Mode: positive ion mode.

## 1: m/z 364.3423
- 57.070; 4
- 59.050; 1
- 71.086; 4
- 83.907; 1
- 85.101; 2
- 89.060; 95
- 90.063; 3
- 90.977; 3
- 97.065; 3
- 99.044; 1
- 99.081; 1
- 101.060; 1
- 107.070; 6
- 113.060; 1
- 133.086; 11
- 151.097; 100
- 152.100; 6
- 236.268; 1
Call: [M+NH4]+ of C20H42O4; a weak lead is 2-[2-(2-tetradecoxyethoxy)ethoxy]ethanol, CCCCCCCCCCCCCCOCCOCCOCCO or something close to it. Class: Organooxygen compounds. (p = 0.59). Observed at 400 s.
Structure candidates for C20H42O4 [M+NH4]+, most likely first: 0.59 2-[2-(2-tetradecoxyethoxy)ethoxy]ethanol, CCCCCCCCCCCCCCOCCOCCOCCO; 0.41 not listed
Peak formulas, by exact mass: 107.070 C4H11O3+; 151.097 C6H15O4+

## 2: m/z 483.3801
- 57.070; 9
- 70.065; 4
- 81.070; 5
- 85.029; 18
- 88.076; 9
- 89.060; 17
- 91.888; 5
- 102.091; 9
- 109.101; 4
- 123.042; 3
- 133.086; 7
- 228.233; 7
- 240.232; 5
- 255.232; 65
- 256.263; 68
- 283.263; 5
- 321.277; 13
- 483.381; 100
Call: Small ions: 133.086 C6H13O3+, 109.101 C8H13+, 102.091 C5H12NO+, 89.060 C4H9O2+, 88.076 C4H10NO+, 85.029 C4H5O2+, 81.070 C6H9+, 70.065 C4H8N+, 57.070 C4H9+. Possible markers: 89.060 (polyethylene glycol unit). Formula: undetermined. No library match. Observed at 401 s.

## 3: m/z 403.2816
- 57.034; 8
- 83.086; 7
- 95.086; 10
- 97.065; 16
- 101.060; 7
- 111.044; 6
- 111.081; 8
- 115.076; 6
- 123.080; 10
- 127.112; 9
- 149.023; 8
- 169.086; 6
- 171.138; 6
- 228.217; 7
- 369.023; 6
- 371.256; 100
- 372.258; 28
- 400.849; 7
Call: Best ion formula, uncertain: C23H40NaO4+. A better scan would help confirm this. (p = 0.80). Observed at 404 s.
Peak formulas, by exact mass: 57.034 C3H5O+; 83.086 C6H11+; 95.086 C7H11+; 97.065 C6H9O+; 101.060 C5H9O2+; 111.044 C6H7O2+; 111.081 C7H11O+; 115.076 C6H11O2+; 123.080 C8H11O+; 127.112 C8H15O+; 169.086 C9H13O3+; 171.138 C10H19O2+; 371.256 C22H36NaO3+ (loss of CH4O)
